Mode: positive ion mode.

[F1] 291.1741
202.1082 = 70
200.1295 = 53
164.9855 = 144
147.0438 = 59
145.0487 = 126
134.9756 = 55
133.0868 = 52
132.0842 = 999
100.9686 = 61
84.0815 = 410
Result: Candidate ion formulas, none certain: C13H27N2O3S+ (51% of fragment height). Low-mass fragments fit 84.0815 C5H10N+. Observed at 2.5 min.

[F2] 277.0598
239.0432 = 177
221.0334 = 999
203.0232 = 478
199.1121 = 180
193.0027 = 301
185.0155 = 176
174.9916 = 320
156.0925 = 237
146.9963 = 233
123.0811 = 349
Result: Reads as metal adduct ion. Confidence 0.62. Observed at 1.9 min.

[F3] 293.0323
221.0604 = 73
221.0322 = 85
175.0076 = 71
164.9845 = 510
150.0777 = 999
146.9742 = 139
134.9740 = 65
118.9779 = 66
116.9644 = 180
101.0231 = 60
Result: Neutral losses: C6H10O4 to 146.9742. Low-mass fragments fit 101.0231 C4H5O3+. Observed at 2.1 min.

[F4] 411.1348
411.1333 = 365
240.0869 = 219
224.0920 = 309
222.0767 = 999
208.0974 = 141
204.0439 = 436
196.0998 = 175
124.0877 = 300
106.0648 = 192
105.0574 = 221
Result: Likely formula C17H22N4O6S ([M+H]+, ion C17H23N4O6S+). Confidence 0.81. Observed at 2.5 min.
Ranked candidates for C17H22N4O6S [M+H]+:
  Cc1cc(C)nc(NS(=O)(=O)c2ccc(NCC(=O)C(O)C(O)CO)cc2)n1 (in silico) (11%)
  none of these (89%)
Annotated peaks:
  105.0574 = C7H7N+•
  106.0648 = C7H8N+
  124.0877 = C6H10N3+
  208.0974 = C11H14NO3+
  222.0767 = C11H12NO4+
  224.0920 = C11H14NO4+
  240.0869 = C11H14NO5+
  411.1333 = precursor

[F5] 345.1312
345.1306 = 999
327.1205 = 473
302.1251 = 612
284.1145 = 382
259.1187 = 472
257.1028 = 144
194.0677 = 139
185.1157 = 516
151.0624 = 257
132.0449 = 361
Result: Neutral losses: H2O to 327.1205, HNCO to 302.1251. Observed at 0.9 min.

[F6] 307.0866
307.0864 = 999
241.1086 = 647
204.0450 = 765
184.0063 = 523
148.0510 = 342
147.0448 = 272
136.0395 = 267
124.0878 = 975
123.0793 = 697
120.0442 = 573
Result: [M+H]+ of C13H14N4O3S, probably Cc1cc(C)nc(NS(=O)(=O)c2ccc(NC=O)cc2)n1. Likely class: Benzene and substituted derivatives. Confidence 0.71. Observed at 2.6 min.
Ranked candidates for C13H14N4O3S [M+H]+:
  Cc1cc(C)nc(NS(=O)(=O)c2ccc(NC=O)cc2)n1 (71%)
  none of these (29%)
Annotated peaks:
  120.0442 = C7H6NO+ from *c1ccc(NC=O)cc1
  123.0793 = C6H9N3+•
  124.0878 = C6H10N3+ from *Nc1nc(C)cc(C)n1
  136.0395 = C7H6NO2+
  147.0448 = C9H7O2+
  148.0510 = C7H6N3O+
  184.0063 = C7H6NO3S+ from *S(=O)(=O)c1ccc(NC=O)cc1
  204.0450 = C6H10N3O3S+
  241.1086 = C13H13N4O+ (loss of H2O2S)
  307.0864 = precursor

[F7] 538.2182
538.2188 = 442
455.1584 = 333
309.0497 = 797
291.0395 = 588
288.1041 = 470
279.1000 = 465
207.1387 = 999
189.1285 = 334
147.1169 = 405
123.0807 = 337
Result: Low-mass fragments fit 147.1169 C11H15+. Observed at 2.8 min.

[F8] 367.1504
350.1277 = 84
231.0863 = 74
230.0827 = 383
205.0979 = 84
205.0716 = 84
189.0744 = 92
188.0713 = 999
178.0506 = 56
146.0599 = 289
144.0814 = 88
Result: [M+H]+ of C17H22N2O7; a weak lead is 1-beta-D-Glucopyranosyl-L-tryptophan, NC(Cc1cn(C2OC(CO)C(O)C(O)C2O)c2ccccc12)C(=O)O or something close to it. Confidence 0.61. Observed at 0.5 min.
Ranked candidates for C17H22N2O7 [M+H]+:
  Tryptophan 2-C-mannoside, NC(Cc1c(C2OC(CO)C(O)C(O)C2O)[nH]c2ccccc12)C(=O)O (29%)
  1-beta-D-Glucopyranosyl-L-tryptophan, NC(Cc1cn(C2OC(CO)C(O)C(O)C2O)c2ccccc12)C(=O)O (9%)
  NC(Cc1c[nH]c2ccccc12)C(=O)OC1C(O)OC(CO)C(O)C1O (4%)
  none of these (58%)
Annotated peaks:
  144.0814 = C10H10N+
  146.0599 = C9H8NO+
  178.0506 = C9H8NO3+
  188.0713 = C11H10NO2+
  205.0716 = C8H13O6+
  205.0979 = C11H13N2O2+
  230.0827 = C13H12NO3+

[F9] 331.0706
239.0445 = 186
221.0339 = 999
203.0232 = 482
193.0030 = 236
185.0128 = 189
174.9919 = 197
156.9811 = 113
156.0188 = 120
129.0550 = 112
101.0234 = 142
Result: Reads as metal adduct ion. Confidence 0.60. Observed at 1.5 min.

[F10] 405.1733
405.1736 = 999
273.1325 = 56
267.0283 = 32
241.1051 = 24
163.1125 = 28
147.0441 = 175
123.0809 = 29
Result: Candidate ion formulas, none certain: C16H30NaO10+ (87% of fragment height). Low-mass fragments fit 163.1125 C11H15O+. Observed at 2.7 min.

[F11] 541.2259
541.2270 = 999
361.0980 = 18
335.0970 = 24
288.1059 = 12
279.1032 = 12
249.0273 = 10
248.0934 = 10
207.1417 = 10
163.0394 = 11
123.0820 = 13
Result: Best ion formula, uncertain: C24H38NaO12+. This scan alone may not settle the call. Observed at 2.9 min.

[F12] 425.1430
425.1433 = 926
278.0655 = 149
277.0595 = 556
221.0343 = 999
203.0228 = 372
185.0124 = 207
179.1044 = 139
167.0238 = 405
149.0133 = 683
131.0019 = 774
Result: Unassigned. Observed at 2.4 min.

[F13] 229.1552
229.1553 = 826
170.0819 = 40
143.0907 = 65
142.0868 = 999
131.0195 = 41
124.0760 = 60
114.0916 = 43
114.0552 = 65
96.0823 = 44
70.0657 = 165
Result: [M]+ of C11H21N2O3; best candidate, uncertain: Tmap, CC(C(=O)N1CCCC1C(=O)[O-])[N+](C)(C)C. Confidence 0.66. Observed at 0.4 min.
Ranked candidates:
  Tmap, CC(C(=O)N1CCCC1C(=O)[O-])[N+](C)(C)C as [M]+ (66%)
  C[N+](C)(C)CCC(=O)N1CCCC1C(=O)O as [M]+ (in silico) (3%)
  none of these (31%)
Annotated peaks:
  70.0657 = C4H8N+
  114.0552 = C5H8NO2+
  114.0916 = C6H12NO+
  124.0760 = C7H10NO+
  142.0868 = C7H12NO2+ (loss of C4H9NO)
  229.1553 = precursor

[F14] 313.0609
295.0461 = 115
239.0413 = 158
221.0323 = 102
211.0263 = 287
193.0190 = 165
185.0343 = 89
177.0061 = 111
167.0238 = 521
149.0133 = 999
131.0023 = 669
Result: Candidate ion formulas, none certain: C11H13N4O5S+ (95% of fragment height). The first would be C11H12N4O5S as [M+H]+. Under C11H13N4O5S+: assigned ions: 239.0413 C8H7N4O5+, 193.0190 C7H5N4OS+. Observed at 1.0 min.

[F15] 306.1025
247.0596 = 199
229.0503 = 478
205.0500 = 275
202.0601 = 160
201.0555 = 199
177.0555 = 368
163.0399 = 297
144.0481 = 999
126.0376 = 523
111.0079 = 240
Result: Likely formula C12H19NO6S ([M+H]+, ion C12H20NO6S+). This scan alone may not settle the call. Confidence 0.81. Observed at 0.4 min.
Ranked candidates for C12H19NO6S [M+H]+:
  Cc1ncsc1CCOC1OC(CO)C(O)C(O)C1O (in silico) (16%)
  none of these (84%)
Annotated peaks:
  111.0079 = C5H3O3+
  126.0376 = C6H8NS+
  144.0481 = C6H10NOS+
  163.0399 = C9H7O3+
  177.0555 = C10H9O3+
  201.0555 = C12H9O3+
  205.0500 = C11H9O4+

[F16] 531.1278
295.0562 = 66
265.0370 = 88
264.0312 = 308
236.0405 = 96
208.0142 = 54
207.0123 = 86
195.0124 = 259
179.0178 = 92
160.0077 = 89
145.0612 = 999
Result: Candidate ion formulas, none certain: C16H29N4O12P2+ (100% of fragment height). Low-mass fragments fit 145.0612 C5H9N2O3+. Observed at 1.2 min.

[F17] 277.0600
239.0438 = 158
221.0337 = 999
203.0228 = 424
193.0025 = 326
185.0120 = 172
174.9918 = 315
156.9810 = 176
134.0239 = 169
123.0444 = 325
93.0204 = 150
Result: Reads as metal adduct ion. Confidence 0.82. Observed at 1.5 min.

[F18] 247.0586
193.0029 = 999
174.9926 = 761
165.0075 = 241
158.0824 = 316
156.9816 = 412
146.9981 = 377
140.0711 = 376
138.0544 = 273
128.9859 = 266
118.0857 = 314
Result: Low-mass fragments fit 158.0824 C7H12NO3+, 118.0857 C5H12NO2+. Observed at 0.4 min.

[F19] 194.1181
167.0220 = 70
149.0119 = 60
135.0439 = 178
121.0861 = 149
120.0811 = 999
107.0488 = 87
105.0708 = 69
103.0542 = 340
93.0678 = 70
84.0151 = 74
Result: [M+H]+ of C11H15NO2; best candidate, uncertain: Ethyl L-phenylalanate, CCOC(=O)C(N)Cc1ccccc1. Confidence 0.61. Observed at 2.8 min.
Ranked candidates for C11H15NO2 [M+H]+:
  Ethyl L-phenylalanate, CCOC(=O)C(N)Cc1ccccc1 (61%)
  none of these (39%)
Annotated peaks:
  103.0542 = C8H7+ (loss of C3H9NO2)
  105.0708 = C8H9+ (loss of C3H7NO2)
  107.0488 = C7H7O+ (loss of C4H9NO)
  120.0811 = C8H10N+ (loss of C3H6O2)
  135.0439 = C8H7O2+ (loss of C3H9N)

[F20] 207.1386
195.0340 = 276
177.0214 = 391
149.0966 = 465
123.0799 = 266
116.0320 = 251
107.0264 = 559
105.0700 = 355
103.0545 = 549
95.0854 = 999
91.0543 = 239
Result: Composition C13H19O2+; not identified further. This scan alone may not settle the call. Confidence 0.92. Observed at 2.7 min.
Ranked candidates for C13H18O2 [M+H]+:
  CC1=CCC2(O1)C(C)=CC(=O)CC2(C)C (9%)
  4-Oxo-b-ionone, CC(=O)C=CC1=C(C)C(=O)CCC1(C)C (3%)
  none of these (88%)
Annotated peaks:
  91.0543 = C7H7+
  95.0854 = C7H11+
  103.0545 = C8H7+
  105.0700 = C8H9+
  123.0799 = C8H11O+ (loss of C5H8O)
  149.0966 = C10H13O+ (loss of C3H6O)

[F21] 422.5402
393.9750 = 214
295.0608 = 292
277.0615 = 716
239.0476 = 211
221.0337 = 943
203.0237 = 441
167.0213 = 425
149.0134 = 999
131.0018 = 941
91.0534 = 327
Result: Not annotated. Observed at 2.4 min.

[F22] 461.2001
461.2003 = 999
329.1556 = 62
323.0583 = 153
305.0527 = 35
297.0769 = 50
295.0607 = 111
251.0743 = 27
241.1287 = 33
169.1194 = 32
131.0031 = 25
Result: Composition C19H34NaO11+; not identified further. This ion alone may not settle the call. Observed at 2.9 min.

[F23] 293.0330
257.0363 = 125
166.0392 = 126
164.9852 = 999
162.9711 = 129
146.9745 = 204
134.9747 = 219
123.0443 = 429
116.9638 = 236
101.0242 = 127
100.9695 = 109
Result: Reads as metal adduct ion. Confidence 0.60. Observed at 1.7 min.

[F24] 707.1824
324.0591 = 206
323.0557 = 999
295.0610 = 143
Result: Best ion formula, uncertain: C32H35O18+. Confidence 0.80. Observed at 2.9 min.
Annotated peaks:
  295.0610 = C17H11O5+
  323.0557 = C18H11O6+

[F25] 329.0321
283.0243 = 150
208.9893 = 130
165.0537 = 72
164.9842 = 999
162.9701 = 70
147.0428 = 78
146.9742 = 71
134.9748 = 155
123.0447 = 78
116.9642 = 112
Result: Reads as inorganic or metal-containing ion. Confidence 0.80. Observed at 0.9 min.

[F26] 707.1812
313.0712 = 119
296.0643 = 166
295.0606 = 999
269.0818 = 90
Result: [M+H]+ of C32H34O18; best candidate, uncertain: O=C(OC1CC(O)(C(=O)O)CC(O)C1O)C1=Cc2cc(O)c(O)cc2C(c2ccc(O)c(O)c2)C1C(=O)OC1CC(O)(C(=O)O)CC(O)C1O. Likely class: Aryltetralin lignans. Confidence 0.51. Observed at 2.3 min.
Ranked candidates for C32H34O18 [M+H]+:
  O=C(OC1CC(O)(C(=O)O)CC(O)C1O)C1=Cc2cc(O)c(O)cc2C(c2ccc(O)c(O)c2)C1C(=O)OC1CC(O)(C(=O)O)CC(O)C1O (51%)
  O=C(C=Cc1cc(O)c2c(c1)C(c1ccc(O)c(O)c1)C(C(=O)OC1CC(O)(C(=O)O)CC(O)C1O)O2)OC1CC(O)(C(=O)O)CC(O)C1O (4%)
  O=C(C=Cc1ccc(O)c2c1C(C(=O)OC1CC(O)(C(=O)O)CC(O)C1O)C(c1ccc(O)c(O)c1)O2)OC1CC(O)(C(=O)O)CC(O)C1O (4%)
  O=C(C=Cc1cc(O)c2c(c1)C(C(=O)OC1CC(O)(C(=O)O)CC(O)C1O)C(c1ccc(O)c(O)c1)O2)OC1CC(O)(C(=O)O)CC(O)C1O (3%)
  none of these (38%)
Annotated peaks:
  269.0818 = C16H13O4+
  295.0606 = C17H11O5+
  313.0712 = C17H13O6+

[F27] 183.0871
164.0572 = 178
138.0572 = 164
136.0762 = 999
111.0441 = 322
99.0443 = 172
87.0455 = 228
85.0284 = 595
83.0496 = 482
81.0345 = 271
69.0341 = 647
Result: [M+H]+ of C6H14O6; a weak lead is Mannitol, OCC(O)C(O)C(O)C(O)CO or something close to it. Confidence 0.59. Observed at 0.3 min.
Ranked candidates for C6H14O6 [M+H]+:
  Mannitol, OCC(O)C(O)C(O)C(O)CO (59%)
  hexane-1,1,3,4,6,6-hexol, OC(O)CC(O)C(O)CC(O)O (5%)
  none of these (36%)
Annotated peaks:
  69.0341 = C4H5O+
  81.0345 = C5H5O+
  83.0496 = C5H7O+
  85.0284 = C4H5O2+ (loss of C2H10O4)
  99.0443 = C5H7O2+ (loss of CH8O4)
  111.0441 = C6H7O2+ (loss of H8O4)

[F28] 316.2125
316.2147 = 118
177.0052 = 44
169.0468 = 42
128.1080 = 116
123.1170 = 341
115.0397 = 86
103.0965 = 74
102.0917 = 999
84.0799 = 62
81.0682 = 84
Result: Likely formula C16H29NO5 ([M+H]+, ion C16H30NO5+). This scan alone may not settle the call. Confidence 0.85. Observed at 2.3 min.
Ranked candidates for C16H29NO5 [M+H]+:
  COC(=O)CCC(=O)OCCN1C(C)(C)CC(O)CC1(C)C (9%)
  CC1(C)CC(OC(=O)CCCC(=O)O)CC(C)(C)N1CCO (in silico) (3%)
  none of these (88%)
Annotated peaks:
  102.0917 = C5H12NO+
  115.0397 = C5H7O3+
  123.1170 = C9H15+
  128.1080 = C7H14NO+
  316.2147 = precursor

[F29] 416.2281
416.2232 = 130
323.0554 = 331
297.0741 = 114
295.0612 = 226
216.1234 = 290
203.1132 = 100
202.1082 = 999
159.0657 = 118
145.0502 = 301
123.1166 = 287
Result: Likely formula C20H33NO8 ([M+H]+, ion C20H34NO8+). This scan alone may not settle the call. Confidence 0.87. Observed at 3.0 min.
Annotated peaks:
  123.1166 = C9H15+
  145.0502 = C6H9O4+
  159.0657 = C7H11O4+
  202.1082 = C9H16NO4+
  216.1234 = C10H18NO4+

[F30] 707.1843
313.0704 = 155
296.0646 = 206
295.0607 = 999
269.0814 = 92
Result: [M+H]+ of C32H34O18; best candidate, uncertain: O=C(OC1CC(O)(C(=O)O)CC(O)C1O)C1=Cc2cc(O)c(O)cc2C(c2ccc(O)c(O)c2)C1C(=O)OC1CC(O)(C(=O)O)CC(O)C1O. Likely class: Aryltetralin lignans. Confidence 0.51. Observed at 1.8 min.
Ranked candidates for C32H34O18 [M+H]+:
  O=C(OC1CC(O)(C(=O)O)CC(O)C1O)C1=Cc2cc(O)c(O)cc2C(c2ccc(O)c(O)c2)C1C(=O)OC1CC(O)(C(=O)O)CC(O)C1O (51%)
  O=C(C=Cc1cc(O)c2c(c1)C(c1ccc(O)c(O)c1)C(C(=O)OC1CC(O)(C(=O)O)CC(O)C1O)O2)OC1CC(O)(C(=O)O)CC(O)C1O (4%)
  O=C(C=Cc1ccc(O)c2c1C(C(=O)OC1CC(O)(C(=O)O)CC(O)C1O)C(c1ccc(O)c(O)c1)O2)OC1CC(O)(C(=O)O)CC(O)C1O (4%)
  O=C(C=Cc1cc(O)c2c(c1)C(C(=O)OC1CC(O)(C(=O)O)CC(O)C1O)C(c1ccc(O)c(O)c1)O2)OC1CC(O)(C(=O)O)CC(O)C1O (3%)
  none of these (38%)
Annotated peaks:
  269.0814 = C16H13O4+
  295.0607 = C17H11O5+
  313.0704 = C17H13O6+

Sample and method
Source given for the study: food metagenome
MS platform: maXis
This injection: material: supernatant from fermenting juice; strain: apple variety Fuji; method: C18 reverse phase, positive ESI, maXis Impact HD; latitude and longitude as deposited: 33.07 N, 116.59 W; extract: methanol; time: day 33 of fermentation
Project: GFOP - Food - Plate1-26;28
